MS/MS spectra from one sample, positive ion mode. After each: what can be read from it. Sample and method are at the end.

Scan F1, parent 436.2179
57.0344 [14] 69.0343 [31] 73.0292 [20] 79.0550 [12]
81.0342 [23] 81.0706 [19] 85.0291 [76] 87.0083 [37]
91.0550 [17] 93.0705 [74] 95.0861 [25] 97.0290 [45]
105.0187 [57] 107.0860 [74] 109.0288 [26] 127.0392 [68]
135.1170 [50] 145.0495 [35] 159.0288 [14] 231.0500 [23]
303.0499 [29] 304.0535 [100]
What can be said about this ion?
Likely formula C19H30O10 ([M+NH4]+, ion C19H34NO10+). Estimated probability 0.98. CE 27.5.
Peak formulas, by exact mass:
231.0500 = C9H11O7+
159.0288 = C6H7O5+
145.0495 = C6H9O4+
135.1170 = C10H15+
127.0392 = C6H7O3+
109.0288 = C6H5O2+
107.0860 = C8H11+
105.0187 = C3H5O4+
97.0290 = C5H5O2+
95.0861 = C7H11+
93.0705 = C7H9+
91.0550 = C7H7+
87.0083 = C3H3O3+
85.0291 = C4H5O2+
81.0706 = C6H9+
81.0342 = C5H5O+
79.0550 = C6H7+
73.0292 = C3H5O2+
69.0343 = C4H5O+
57.0344 = C3H5O+

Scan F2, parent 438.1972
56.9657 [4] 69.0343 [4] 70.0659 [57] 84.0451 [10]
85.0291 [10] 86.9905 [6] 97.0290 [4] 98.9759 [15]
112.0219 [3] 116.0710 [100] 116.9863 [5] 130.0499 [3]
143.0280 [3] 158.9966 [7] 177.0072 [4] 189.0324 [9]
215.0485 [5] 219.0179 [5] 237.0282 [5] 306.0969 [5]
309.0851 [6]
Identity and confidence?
By mass alone: 116.0710 C5H10NO2+, 85.0291 C4H5O2+, 84.0451 C4H6NO+. CE 27.5.

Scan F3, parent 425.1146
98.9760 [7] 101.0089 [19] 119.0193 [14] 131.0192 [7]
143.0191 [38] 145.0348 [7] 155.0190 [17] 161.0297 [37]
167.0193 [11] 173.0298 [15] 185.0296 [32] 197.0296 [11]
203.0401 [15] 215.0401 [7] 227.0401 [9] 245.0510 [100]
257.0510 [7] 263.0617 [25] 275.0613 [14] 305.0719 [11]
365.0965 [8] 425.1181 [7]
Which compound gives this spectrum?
Losses from the precursor: C6H10O5 to 263.0617, C6H12O6 to 245.0510, C12H20O10 to 101.0089. Candidate ion formulas, none certain: C20H22N2NaO5S+ 0.14. CE 27.5.

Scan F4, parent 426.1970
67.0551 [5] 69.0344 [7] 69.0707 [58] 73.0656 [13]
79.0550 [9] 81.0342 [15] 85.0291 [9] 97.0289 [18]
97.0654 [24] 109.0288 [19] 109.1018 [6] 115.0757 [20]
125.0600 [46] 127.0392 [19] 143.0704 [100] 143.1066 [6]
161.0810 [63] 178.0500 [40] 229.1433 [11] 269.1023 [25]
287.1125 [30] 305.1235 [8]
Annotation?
Best ion formula, uncertain: C17H32NO11+. Estimated probability 0.83. CE 27.5.
Peak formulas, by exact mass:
305.1235 = C13H21O8+
229.1433 = C12H21O4+
178.0500 = C9H8NO3+
161.0810 = C7H13O4+
143.1066 = C8H15O2+
143.0704 = C7H11O3+
127.0392 = C6H7O3+
125.0600 = C7H9O2+
115.0757 = C6H11O2+
109.1018 = C8H13+
109.0288 = C6H5O2+
97.0654 = C6H9O+
97.0289 = C5H5O2+
85.0291 = C4H5O2+
81.0342 = C5H5O+
79.0550 = C6H7+
73.0656 = C4H9O+
69.0707 = C5H9+
69.0344 = C4H5O+
67.0551 = C5H7+

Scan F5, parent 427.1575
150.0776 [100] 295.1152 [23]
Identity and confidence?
Tentatively CC(O)C(NC(=O)N(C)c1ncnc2c1ncn2C1OC(CO)C(O)C1O)C(=O)O (C16H22N6O8, [M+H]+). Estimated probability 0.51. CE 27.5.
Peak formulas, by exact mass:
295.1152 = C11H15N6O4+
150.0776 = C6H8N5+
Possible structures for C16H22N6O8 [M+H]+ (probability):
CC(O)C(NC(=O)N(C)c1ncnc2c1ncn2C1OC(CO)C(O)C1O)C(=O)O, p=0.51
something else, p=0.49

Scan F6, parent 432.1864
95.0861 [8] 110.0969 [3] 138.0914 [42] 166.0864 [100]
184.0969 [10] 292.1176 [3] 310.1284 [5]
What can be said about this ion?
Best ion formula, uncertain: C19H30NO10+. Estimated probability 0.81. CE 27.5.
Peak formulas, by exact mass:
310.1284 = C15H20NO6+
184.0969 = C9H14NO3+
166.0864 = C9H12NO2+
138.0914 = C8H12NO+
95.0861 = C7H11+

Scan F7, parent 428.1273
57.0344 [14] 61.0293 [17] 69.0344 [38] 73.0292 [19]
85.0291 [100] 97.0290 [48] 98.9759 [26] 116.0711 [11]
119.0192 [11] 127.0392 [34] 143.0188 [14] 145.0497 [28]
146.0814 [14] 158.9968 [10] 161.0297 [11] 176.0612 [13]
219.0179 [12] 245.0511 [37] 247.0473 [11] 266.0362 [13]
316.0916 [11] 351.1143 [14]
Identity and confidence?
By mass alone: 146.0814 C6H12NO3+, 145.0497 C6H9O4+, 127.0392 C6H7O3+, 116.0711 C5H10NO2+, 97.0290 C5H5O2+, 85.0291 C4H5O2+. CE 27.5.

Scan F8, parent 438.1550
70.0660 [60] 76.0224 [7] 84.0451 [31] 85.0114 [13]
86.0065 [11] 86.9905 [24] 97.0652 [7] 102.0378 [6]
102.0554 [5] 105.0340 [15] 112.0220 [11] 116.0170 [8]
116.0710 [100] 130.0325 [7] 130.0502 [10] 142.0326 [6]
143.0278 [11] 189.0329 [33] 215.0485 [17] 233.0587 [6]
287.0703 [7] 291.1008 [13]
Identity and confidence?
By mass alone: 130.0502 C5H8NO3+, 116.0710 C5H10NO2+, 97.0652 C6H9O+, 84.0451 C4H6NO+. CE 27.5.

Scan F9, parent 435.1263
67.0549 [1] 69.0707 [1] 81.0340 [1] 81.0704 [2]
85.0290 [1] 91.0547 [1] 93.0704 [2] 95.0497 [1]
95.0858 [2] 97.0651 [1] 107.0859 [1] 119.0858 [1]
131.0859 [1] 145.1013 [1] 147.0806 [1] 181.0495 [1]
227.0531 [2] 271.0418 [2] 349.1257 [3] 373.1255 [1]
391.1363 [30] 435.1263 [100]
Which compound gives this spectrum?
Likely formula C19H24O10 ([M+Na]+, ion C19H24NaO10+). Estimated probability 0.89. CE 27.5.
Peak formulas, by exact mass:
435.1263 = precursor
391.1363 = C18H24NaO8+
349.1257 = C16H22NaO7+
227.0531 = C8H12NaO6+
181.0495 = C9H9O4+
119.0858 = C9H11+
97.0651 = C6H9O+
95.0858 = C7H11+
95.0497 = C6H7O+
93.0704 = C7H9+
81.0704 = C6H9+
67.0549 = C5H7+
Possible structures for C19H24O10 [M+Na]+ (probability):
C=CCc1ccc(OC2OC(COC(=O)CC(=O)O)C(O)C(O)C2O)c(OC)c1, p=0.45
something else, p=0.55

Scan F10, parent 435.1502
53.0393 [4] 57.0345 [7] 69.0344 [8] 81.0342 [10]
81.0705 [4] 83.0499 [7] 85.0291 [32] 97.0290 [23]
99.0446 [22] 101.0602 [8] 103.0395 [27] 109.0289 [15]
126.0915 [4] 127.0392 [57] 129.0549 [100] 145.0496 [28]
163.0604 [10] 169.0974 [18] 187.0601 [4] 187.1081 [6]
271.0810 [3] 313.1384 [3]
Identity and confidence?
Likely formula C18H26O12 ([M+H]+, ion C18H27O12+). Estimated probability 0.79. CE 27.5.
Peak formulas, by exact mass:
187.0601 = C8H11O5+
163.0604 = C6H11O5+
145.0496 = C6H9O4+
129.0549 = C6H9O3+
127.0392 = C6H7O3+
109.0289 = C6H5O2+
103.0395 = C4H7O3+
101.0602 = C5H9O2+
99.0446 = C5H7O2+
97.0290 = C5H5O2+
85.0291 = C4H5O2+
83.0499 = C5H7O+
81.0342 = C5H5O+
69.0344 = C4H5O+
57.0345 = C3H5O+
Possible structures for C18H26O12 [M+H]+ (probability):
CC1=C(OC2OC(COC(=O)CC(C)(O)CC(=O)O)C(O)C(O)C2O)C(=O)C(C)O1 (in silico), p=0.12
something else, p=0.88

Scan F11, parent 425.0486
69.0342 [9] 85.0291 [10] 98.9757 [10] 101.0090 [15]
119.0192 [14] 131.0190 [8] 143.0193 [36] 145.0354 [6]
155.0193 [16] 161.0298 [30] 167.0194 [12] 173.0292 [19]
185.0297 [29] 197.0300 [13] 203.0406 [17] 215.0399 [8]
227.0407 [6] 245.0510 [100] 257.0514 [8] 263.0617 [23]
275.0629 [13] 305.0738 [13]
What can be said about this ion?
By mass alone: 85.0291 C4H5O2+. CE 27.5.

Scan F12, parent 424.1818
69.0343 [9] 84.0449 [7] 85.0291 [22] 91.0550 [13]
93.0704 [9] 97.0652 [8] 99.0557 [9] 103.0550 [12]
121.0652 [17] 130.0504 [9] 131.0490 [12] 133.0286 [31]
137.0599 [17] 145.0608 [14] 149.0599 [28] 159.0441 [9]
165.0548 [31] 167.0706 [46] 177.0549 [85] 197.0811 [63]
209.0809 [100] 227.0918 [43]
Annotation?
[M+NH4]+ of C17H26O11; a weak lead is COc1cc(C(O)C(CO)OC2OC(CO)C(O)C(O)C2O)cc(OC)c1O or something close to it. Estimated probability 0.51. CE 27.5.
Peak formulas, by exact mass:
227.0918 = C11H15O5+
209.0809 = C11H13O4+
197.0811 = C10H13O4+
177.0549 = C10H9O3+
167.0706 = C9H11O3+
165.0548 = C9H9O3+
159.0441 = C10H7O2+
149.0599 = C9H9O2+
137.0599 = C8H9O2+
133.0286 = C8H5O2+
131.0490 = C9H7O+
121.0652 = C8H9O+
103.0550 = C8H7+
97.0652 = C6H9O+
93.0704 = C7H9+
91.0550 = C7H7+
85.0291 = C4H5O2+
69.0343 = C4H5O+

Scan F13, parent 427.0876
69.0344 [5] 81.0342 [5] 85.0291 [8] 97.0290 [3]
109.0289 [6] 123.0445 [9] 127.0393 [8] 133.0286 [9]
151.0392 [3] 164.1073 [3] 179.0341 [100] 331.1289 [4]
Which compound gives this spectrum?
[M+H]+ of C18H18O12; a weak lead is O=C(O)CC(=O)OCC1OC(Oc2cc3ccc(=O)oc3cc2O)C(O)C(O)C1O or something close to it. Likely class: Coumarins and derivatives. Estimated probability 0.53. CE 27.5.
Peak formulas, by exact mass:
179.0341 = C9H7O4+
133.0286 = C8H5O2+
127.0393 = C6H7O3+
123.0445 = C7H7O2+
109.0289 = C6H5O2+
85.0291 = C4H5O2+
81.0342 = C5H5O+
69.0344 = C4H5O+
Possible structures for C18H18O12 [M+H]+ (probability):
O=C(O)CC(=O)OCC1OC(Oc2cc3ccc(=O)oc3cc2O)C(O)C(O)C1O, p=0.16
O=C(O)CC(=O)OCC1OC(Oc2c(O)ccc3ccc(=O)oc23)C(O)C(O)C1O (in silico), p=0.06
O=C(O)CC(=O)OCC1OC(Oc2ccc3ccc(=O)oc3c2O)C(O)C(O)C1O (in silico), p=0.06
something else, p=0.72

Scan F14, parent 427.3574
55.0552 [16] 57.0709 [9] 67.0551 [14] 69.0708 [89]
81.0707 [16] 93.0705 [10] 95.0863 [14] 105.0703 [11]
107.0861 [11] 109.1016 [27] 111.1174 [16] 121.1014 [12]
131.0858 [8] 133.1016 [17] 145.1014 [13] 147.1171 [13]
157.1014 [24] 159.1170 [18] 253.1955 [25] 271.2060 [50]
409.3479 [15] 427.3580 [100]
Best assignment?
Likely formula C29H46O2 ([M+H]+, ion C29H47O2+). Estimated probability 0.87. CE 27.5.
Peak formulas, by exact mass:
427.3580 = precursor
409.3479 = C29H45O+
271.2060 = C19H27O+
253.1955 = C19H25+
159.1170 = C12H15+
157.1014 = C12H13+
147.1171 = C11H15+
145.1014 = C11H13+
133.1016 = C10H13+
131.0858 = C10H11+
121.1014 = C9H13+
111.1174 = C8H15+
109.1016 = C8H13+
107.0861 = C8H11+
105.0703 = C8H9+
95.0863 = C7H11+
93.0705 = C7H9+
81.0707 = C6H9+
69.0708 = C5H9+
67.0551 = C5H7+
57.0709 = C4H9+
55.0552 = C4H7+

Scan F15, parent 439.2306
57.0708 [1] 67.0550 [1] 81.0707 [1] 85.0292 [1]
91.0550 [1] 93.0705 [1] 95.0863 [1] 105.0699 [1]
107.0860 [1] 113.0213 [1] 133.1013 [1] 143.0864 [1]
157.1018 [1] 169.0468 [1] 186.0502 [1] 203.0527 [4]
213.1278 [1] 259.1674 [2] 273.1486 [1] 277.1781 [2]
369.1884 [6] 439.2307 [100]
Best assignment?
Best ion formula, uncertain: C21H36NaO8+. Estimated probability 0.86. CE 27.5.
Peak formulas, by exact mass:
439.2307 = precursor
369.1884 = C17H30NaO7+
277.1781 = C15H26NaO3+
259.1674 = C15H24NaO2+
213.1278 = C15H17O+
203.0527 = C6H12NaO6+
169.0468 = C6H10NaO4+
157.1018 = C12H13+
143.0864 = C11H11+
133.1013 = C10H13+
113.0213 = C3H6NaO3+
107.0860 = C8H11+
105.0699 = C8H9+
95.0863 = C7H11+
93.0705 = C7H9+
91.0550 = C7H7+
85.0292 = C4H5O2+
81.0707 = C6H9+
67.0550 = C5H7+
57.0708 = C4H9+

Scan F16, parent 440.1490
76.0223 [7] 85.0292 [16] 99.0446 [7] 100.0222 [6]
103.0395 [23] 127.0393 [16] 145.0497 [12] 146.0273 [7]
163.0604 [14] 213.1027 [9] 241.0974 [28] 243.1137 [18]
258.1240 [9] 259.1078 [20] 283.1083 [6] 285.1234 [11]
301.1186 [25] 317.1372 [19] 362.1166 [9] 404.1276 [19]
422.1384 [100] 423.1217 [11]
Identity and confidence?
Likely formula C19H25N3O7S ([M+H]+, ion C19H26N3O7S+). Estimated probability 0.79. CE 27.5.
Peak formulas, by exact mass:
422.1384 = C19H24N3O6S+
404.1276 = C19H22N3O5S+
317.1372 = C16H19N3O4+•
301.1186 = C16H17N2O4+
285.1234 = C16H17N2O3+
283.1083 = C16H15N2O3+
259.1078 = C14H15N2O3+
258.1240 = C14H16N3O2+
243.1137 = C14H15N2O2+
241.0974 = C14H13N2O2+
213.1027 = C13H13N2O+
163.0604 = C6H11O5+
146.0273 = C5H8NO2S+
145.0497 = C6H9O4+
127.0393 = C6H7O3+
103.0395 = C4H7O3+
100.0222 = C4H6NS+
99.0446 = C5H7O2+
85.0292 = C4H5O2+
76.0223 = C2H6NS+

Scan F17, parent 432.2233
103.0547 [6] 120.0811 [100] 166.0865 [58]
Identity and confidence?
Candidate ion formulas, none certain: C20H34NO9+ 0.88. The first would be C20H30O9 as [M+NH4]+. Under C20H34NO9+: fragment formulas: 166.0865 C9H12NO2+, 103.0547 C8H7+. CE 27.5.

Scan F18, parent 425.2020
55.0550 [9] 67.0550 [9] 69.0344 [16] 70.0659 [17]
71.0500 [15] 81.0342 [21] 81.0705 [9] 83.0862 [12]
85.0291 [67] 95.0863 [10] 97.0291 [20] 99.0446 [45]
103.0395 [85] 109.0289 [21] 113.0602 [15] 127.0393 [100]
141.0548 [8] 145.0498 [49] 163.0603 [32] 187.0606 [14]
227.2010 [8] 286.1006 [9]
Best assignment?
By mass alone: 145.0498 C6H9O4+, 141.0548 C7H9O3+, 127.0393 C6H7O3+, 113.0602 C6H9O2+, 109.0289 C6H5O2+, 103.0395 C4H7O3+, 99.0446 C5H7O2+, 97.0291 C5H5O2+, 95.0863 C7H11+, 85.0291 C4H5O2+, 83.0862 C6H11+, 81.0705 C6H9+, 81.0342 C5H5O+. CE 27.5.

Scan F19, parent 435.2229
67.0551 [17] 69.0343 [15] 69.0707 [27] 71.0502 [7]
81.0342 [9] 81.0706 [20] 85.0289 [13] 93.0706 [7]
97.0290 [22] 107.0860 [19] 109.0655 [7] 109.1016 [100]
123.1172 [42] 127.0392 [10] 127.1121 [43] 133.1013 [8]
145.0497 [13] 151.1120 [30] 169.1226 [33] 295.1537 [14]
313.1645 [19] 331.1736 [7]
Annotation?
Candidate ion formulas, none certain: C20H35O10+ 0.86. The first would be C20H34O10 as [M+H]+. Under C20H35O10+: peaks explained: 313.1645 C16H25O6+, 169.1226 C10H17O2+, 151.1120 C10H15O+, 145.0497 C6H9O4+, 133.1013 C10H13+, 127.1121 C8H15O+, 127.0392 C6H7O3+, 123.1172 C9H15+, 109.1016 C8H13+, 109.0655 C7H9O+, 107.0860 C8H11+, 97.0290 C5H5O2+, 93.0706 C7H9+, 85.0289 C4H5O2+, 81.0706 C6H9+, 81.0342 C5H5O+, 71.0502 C4H7O+, 69.0707 C5H9+, 69.0343 C4H5O+, 67.0551 C5H7+. CE 27.5.

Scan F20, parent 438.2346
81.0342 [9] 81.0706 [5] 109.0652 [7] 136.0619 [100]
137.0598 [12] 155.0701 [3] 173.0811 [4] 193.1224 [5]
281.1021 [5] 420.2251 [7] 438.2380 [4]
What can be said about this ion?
Likely formula C20H31N5O6 ([M+H]+, ion C20H32N5O6+). Estimated probability 0.81. CE 27.5.
Peak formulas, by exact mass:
438.2380 = precursor
420.2251 = C20H30N5O5+
281.1021 = C14H17O6+
193.1224 = C12H17O2+
173.0811 = C8H13O4+
137.0598 = C8H9O2+
136.0619 = C5H6N5+
109.0652 = C7H9O+
81.0706 = C6H9+
81.0342 = C5H5O+

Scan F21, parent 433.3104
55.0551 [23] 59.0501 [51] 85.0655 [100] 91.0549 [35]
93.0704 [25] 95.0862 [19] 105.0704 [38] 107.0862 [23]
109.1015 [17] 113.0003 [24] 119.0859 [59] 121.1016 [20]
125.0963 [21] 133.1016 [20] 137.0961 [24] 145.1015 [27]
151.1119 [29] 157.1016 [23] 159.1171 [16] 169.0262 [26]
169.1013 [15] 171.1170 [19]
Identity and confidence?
Best ion formula, uncertain: C30H41O2+. Likely class: Prenol lipids. Estimated probability 0.81. CE 27.5.
Peak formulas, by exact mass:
171.1170 = C13H15+
169.1013 = C13H13+
159.1171 = C12H15+
157.1016 = C12H13+
151.1119 = C10H15O+
145.1015 = C11H13+
137.0961 = C9H13O+
133.1016 = C10H13+
125.0963 = C8H13O+
121.1016 = C9H13+
119.0859 = C9H11+
109.1015 = C8H13+
107.0862 = C8H11+
105.0704 = C8H9+
95.0862 = C7H11+
93.0704 = C7H9+
91.0549 = C7H7+
85.0655 = C5H9O+
59.0501 = C3H7O+
55.0551 = C4H7+
Possible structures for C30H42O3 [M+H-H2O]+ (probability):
CC(C=CC=C(C)C=CC1=C(C)CC(O)CC1(C)C)=CC=CC=C(C)C=CC(=O)C(C)(C)O, p=0.06
CC(C=CC=C(C)C=CC12OC1(C)CC(O)CC2(C)C)=CC=CC=C(C)C=CC=C(C)CO (in silico), p=0.05
something else, p=0.89

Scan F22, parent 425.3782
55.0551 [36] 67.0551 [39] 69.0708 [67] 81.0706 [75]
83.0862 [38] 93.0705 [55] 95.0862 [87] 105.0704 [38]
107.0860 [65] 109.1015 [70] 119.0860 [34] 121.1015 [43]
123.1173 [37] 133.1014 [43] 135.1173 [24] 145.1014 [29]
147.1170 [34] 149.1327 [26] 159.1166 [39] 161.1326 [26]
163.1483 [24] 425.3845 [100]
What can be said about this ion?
Candidate ion formulas, none certain: C30H49O+ 0.94. Under C30H49O+: assigned ions: 163.1483 C12H19+, 161.1326 C12H17+, 159.1166 C12H15+, 149.1327 C11H17+, 147.1170 C11H15+, 145.1014 C11H13+, 135.1173 C10H15+, 133.1014 C10H13+, 123.1173 C9H15+, 121.1015 C9H13+, 119.0860 C9H11+, 109.1015 C8H13+, 107.0860 C8H11+, 105.0704 C8H9+, 95.0862 C7H11+, 93.0705 C7H9+, 83.0862 C6H11+, 81.0706 C6H9+, 69.0708 C5H9+, 67.0551 C5H7+, 55.0551 C4H7+. CE 27.5.

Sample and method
Study organism: Melia azedarach
Mass spectrometer: Q Exactive
Data set: Reference metabolome of Melia azedarach, several tissues, redundant spectra removed
